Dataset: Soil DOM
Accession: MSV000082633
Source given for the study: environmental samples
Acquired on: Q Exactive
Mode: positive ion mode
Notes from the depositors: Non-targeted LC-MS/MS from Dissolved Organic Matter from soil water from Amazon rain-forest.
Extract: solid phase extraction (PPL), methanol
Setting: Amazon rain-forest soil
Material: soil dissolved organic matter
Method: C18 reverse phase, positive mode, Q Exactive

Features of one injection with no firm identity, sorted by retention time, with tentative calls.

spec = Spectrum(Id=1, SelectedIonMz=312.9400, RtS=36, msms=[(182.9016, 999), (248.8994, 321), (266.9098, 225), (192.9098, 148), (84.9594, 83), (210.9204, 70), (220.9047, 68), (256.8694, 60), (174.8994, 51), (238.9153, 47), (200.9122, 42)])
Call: Reads as inorganic or metal-containing ion. Confidence 0.65.

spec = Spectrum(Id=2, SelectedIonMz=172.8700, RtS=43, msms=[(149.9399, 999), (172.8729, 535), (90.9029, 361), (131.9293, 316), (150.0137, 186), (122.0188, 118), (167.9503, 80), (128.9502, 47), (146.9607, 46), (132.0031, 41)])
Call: Reads as inorganic or metal-containing ion. Confidence 0.80.

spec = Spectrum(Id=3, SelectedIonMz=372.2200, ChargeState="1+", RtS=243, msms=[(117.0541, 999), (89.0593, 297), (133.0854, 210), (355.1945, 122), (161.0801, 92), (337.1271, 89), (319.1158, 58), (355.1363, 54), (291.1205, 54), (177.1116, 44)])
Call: [M+NH4]+ of C15H30O9, probably COC(=O)COCCOCCOCCOCCOCCOCCO. Likely class: Carboxylic acids and derivatives. Confidence 0.71.
Candidates for C15H30O9 [M+NH4]+, with the chance of each: COC(=O)COCCOCCOCCOCCOCCOCCO: 71%; O=C(O)CCOCCOCCOCCOCCOCCOCCO: 5%; other: 24%
Assigned peaks: 355.1945 C15H31O9+; 177.1116 C8H17O4+; 161.0801 C7H13O4+; 133.0854 C6H13O3+; 117.0541 C5H9O3+; 89.0593 C4H9O2+

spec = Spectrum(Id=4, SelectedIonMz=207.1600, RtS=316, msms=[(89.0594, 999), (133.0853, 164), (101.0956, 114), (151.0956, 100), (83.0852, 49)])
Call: Small ions: 133.0853 C6H13O3+, 101.0956 C6H13O+, 89.0594 C4H9O2+. Often a marker: 133.0853 (polyethylene glycol unit), 89.0594 (polyethylene glycol unit); isomers are possible.

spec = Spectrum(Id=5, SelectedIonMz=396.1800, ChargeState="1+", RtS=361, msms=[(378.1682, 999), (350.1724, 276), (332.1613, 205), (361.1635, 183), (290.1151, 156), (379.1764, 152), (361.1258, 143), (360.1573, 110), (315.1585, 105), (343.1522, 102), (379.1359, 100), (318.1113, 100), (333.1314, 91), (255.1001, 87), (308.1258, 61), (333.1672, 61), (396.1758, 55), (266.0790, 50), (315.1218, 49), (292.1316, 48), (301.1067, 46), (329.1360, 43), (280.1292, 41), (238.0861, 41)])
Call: Ion formula probably C23H26NO5+. Confidence 0.51.
Assigned peaks: 396.1758 C23H26NO5+ (precursor); 379.1764 C23H25NO4+•; 378.1682 C23H24NO4+; 360.1573 C23H22NO3+; 350.1724 C22H24NO3+; 343.1522 C20H23O5+; 332.1613 C19H24O5+•; 329.1360 C19H21O5+; 318.1113 C20H16NO3+; 315.1585 C19H23O4+; 315.1218 C18H19O5+; 308.1258 C19H18NO3+; 301.1067 C17H17O5+; 292.1316 C19H18NO2+; 255.1001 C16H15O3+; 238.0861 C15H12NO2+

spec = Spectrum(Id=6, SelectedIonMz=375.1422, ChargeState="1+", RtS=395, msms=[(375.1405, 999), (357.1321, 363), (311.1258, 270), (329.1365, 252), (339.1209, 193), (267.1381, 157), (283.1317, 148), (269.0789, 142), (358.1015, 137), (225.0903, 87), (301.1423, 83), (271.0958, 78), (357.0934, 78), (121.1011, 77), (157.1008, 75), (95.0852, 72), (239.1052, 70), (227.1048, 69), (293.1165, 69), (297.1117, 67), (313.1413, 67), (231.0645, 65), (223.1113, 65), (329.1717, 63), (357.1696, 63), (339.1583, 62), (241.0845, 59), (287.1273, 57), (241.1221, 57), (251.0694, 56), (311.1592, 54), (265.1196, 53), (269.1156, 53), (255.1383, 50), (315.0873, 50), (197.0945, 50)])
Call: [M+H]+ of C20H22O7; best candidate, uncertain: CC(C)C1=C(O)C2=C(C=C3C(O)CCC4(C)C(=O)OC(C2O)C34)C(=O)C1=O. Confidence 0.61.
Candidates for C20H22O7 [M+H]+, with the chance of each: CC(C)C1=C(O)C2=C(C=C3C(O)CCC4(C)C(=O)OC(C2O)C34)C(=O)C1=O: 61%; 5alpha-Hydroxytriptonide, CC(C)C12OC1C1OC13C1(OC1CC1(O)C4=C(CCC13C)C(=O)OC4)C2=O: 5%; CC1C2CC34COC(=O)C3CC=CC4C13CC(C1=CC(=O)OC1O)OC3O2: 5%; other: 29%
Assigned peaks: 375.1405 C20H23O7+ (precursor); 357.1321 C20H21O6+; 339.1209 C20H19O5+; 329.1365 C19H21O5+; 313.1413 C19H21O4+; 311.1258 C19H19O4+; 301.1423 C18H21O4+; 297.1117 C18H17O4+; 293.1165 C19H17O3+; 287.1273 C17H19O4+; 283.1317 C18H19O3+; 271.0958 C16H15O4+; 269.1156 C17H17O3+; 269.0789 C16H13O4+; 241.1221 C16H17O2+; 241.0845 C15H13O3+; 239.1052 C16H15O2+; 231.0645 C13H11O4+; 227.1048 C15H15O2+; 225.0903 C15H13O2+; 223.1113 C16H15O+; 197.0945 C14H13O+; 157.1008 C12H13+; 121.1011 C9H13+; 95.0852 C7H11+

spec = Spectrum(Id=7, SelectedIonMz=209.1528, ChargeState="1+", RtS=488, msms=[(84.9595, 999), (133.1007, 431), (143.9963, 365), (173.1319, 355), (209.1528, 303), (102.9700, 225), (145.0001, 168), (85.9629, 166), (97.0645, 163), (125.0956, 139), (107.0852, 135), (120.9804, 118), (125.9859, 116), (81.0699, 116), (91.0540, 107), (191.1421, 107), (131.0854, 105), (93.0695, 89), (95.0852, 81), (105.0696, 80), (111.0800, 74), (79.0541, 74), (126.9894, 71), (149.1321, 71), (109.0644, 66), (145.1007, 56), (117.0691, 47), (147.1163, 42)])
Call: Ion formula probably C13H21O2+. This scan alone may not settle the call. Much of the strong signal is not assigned to this ion.

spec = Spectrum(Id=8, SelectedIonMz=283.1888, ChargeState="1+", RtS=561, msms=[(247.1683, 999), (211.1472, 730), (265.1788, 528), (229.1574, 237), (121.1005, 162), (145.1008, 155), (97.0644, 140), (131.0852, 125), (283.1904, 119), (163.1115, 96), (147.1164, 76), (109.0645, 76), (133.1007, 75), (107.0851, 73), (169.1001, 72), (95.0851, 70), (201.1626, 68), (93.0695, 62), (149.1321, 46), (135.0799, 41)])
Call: Ion formula probably C16H27O4+. This scan alone may not settle the call. Confidence 0.90.
Assigned peaks: 283.1904 C16H27O4+ (precursor); 265.1788 C16H25O3+; 247.1683 C16H23O2+; 229.1574 C16H21O+; 211.1472 C16H19+; 201.1626 C15H21+; 169.1001 C13H13+; 163.1115 C11H15O+; 149.1321 C11H17+; 147.1164 C11H15+; 145.1008 C11H13+; 135.0799 C9H11O+; 133.1007 C10H13+; 131.0852 C10H11+; 121.1005 C9H13+; 109.0645 C7H9O+; 107.0851 C8H11+; 97.0644 C6H9O+; 95.0851 C7H11+; 93.0695 C7H9+

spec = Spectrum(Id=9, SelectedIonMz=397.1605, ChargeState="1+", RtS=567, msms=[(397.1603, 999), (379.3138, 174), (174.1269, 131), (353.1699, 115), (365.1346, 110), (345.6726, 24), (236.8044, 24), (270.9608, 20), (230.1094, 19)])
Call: Ion formula probably C21H26NaO6+.

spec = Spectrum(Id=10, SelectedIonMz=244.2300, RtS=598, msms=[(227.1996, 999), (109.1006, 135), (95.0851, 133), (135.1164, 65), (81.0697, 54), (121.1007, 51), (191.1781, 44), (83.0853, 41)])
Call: Unknown.

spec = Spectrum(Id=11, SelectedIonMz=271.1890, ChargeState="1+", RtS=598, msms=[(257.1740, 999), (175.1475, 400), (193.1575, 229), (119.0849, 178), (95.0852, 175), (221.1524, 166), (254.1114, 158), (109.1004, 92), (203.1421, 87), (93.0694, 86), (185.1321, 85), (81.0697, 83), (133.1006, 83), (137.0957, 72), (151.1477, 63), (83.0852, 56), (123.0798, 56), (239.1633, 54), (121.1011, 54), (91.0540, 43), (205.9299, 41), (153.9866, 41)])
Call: Tentatively the lipid FA 14:2;O2 methyl ester (C15H26O4, [M+H]+). Confidence 0.54.
Assigned peaks: 257.1740 C14H25O4+; 239.1633 C14H23O3+; 221.1524 C14H21O2+; 203.1421 C14H19O+; 193.1575 C13H21O+; 185.1321 C14H17+; 175.1475 C13H19+; 151.1477 C11H19+; 137.0957 C9H13O+; 133.1006 C10H13+; 123.0798 C8H11O+; 121.1011 C9H13+; 119.0849 C9H11+; 109.1004 C8H13+; 95.0852 C7H11+; 93.0694 C7H9+; 91.0540 C7H7+; 83.0852 C6H11+; 81.0697 C6H9+

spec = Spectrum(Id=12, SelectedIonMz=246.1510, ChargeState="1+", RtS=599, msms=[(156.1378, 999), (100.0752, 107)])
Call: Ion formula probably C12H24NO2S+. Confidence 0.50.
Assigned peaks: 156.1378 C9H18NO+; 100.0752 C5H10NO+

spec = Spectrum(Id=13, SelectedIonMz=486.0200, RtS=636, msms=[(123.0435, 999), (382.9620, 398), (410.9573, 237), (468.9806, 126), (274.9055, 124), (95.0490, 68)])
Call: Small ions: 123.0435 C7H7O2+, 95.0490 C6H7O+.

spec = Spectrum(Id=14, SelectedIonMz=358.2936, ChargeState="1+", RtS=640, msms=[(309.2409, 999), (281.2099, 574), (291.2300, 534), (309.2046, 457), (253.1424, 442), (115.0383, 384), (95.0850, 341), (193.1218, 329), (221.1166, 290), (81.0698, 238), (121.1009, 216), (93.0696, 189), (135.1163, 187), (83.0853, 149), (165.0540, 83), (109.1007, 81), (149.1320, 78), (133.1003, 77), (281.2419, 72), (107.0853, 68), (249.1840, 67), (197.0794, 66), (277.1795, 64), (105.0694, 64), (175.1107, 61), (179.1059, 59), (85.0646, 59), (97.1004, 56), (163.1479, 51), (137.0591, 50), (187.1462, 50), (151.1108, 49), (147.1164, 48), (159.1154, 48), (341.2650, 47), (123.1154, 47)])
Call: Ion formula probably C20H40NO4+. This scan alone may not settle the call. Confidence 0.88.
Assigned peaks: 309.2409 C19H33O3+; 291.2300 C19H31O2+; 281.2099 C17H29O3+; 193.1218 C12H17O2+; 179.1059 C11H15O2+; 175.1107 C12H15O+; 163.1479 C12H19+; 159.1154 C12H15+; 151.1108 C10H15O+; 149.1320 C11H17+; 147.1164 C11H15+; 137.0591 C8H9O2+; 135.1163 C10H15+; 133.1003 C10H13+; 123.1154 C9H15+; 121.1009 C9H13+; 115.0383 C5H7O3+; 109.1007 C8H13+; 107.0853 C8H11+; 105.0694 C8H9+; 97.1004 C7H13+; 95.0850 C7H11+; 93.0696 C7H9+; 85.0646 C5H9O+; 83.0853 C6H11+; 81.0698 C6H9+

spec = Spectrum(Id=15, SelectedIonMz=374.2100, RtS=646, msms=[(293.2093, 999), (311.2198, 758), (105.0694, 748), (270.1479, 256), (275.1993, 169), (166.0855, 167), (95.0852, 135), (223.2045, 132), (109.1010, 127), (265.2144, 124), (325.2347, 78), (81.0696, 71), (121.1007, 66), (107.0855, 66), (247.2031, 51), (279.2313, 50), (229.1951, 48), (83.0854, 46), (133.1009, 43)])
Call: Small ions: 121.1007 C9H13+, 109.1010 C8H13+, 107.0855 C8H11+, 105.0694 C8H9+, 95.0852 C7H11+, 81.0696 C6H9+.

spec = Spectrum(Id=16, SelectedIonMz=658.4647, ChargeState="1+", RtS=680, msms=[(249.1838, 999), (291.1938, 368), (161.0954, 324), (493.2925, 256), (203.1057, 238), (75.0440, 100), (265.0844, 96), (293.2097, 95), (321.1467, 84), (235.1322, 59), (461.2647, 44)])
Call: Candidate ion formulas, none certain: C39H64NO7+ 0.71. If C39H64NO7+: assigned ions: 321.1467 C21H21O3+, 293.2097 C18H29O3+, 291.1938 C18H27O3+, 265.0844 C17H13O3+, 249.1838 C16H25O2+, 235.1322 C14H19O3+, 203.1057 C13H15O2+, 161.0954 C11H13O+, 75.0440 C3H7O2+.
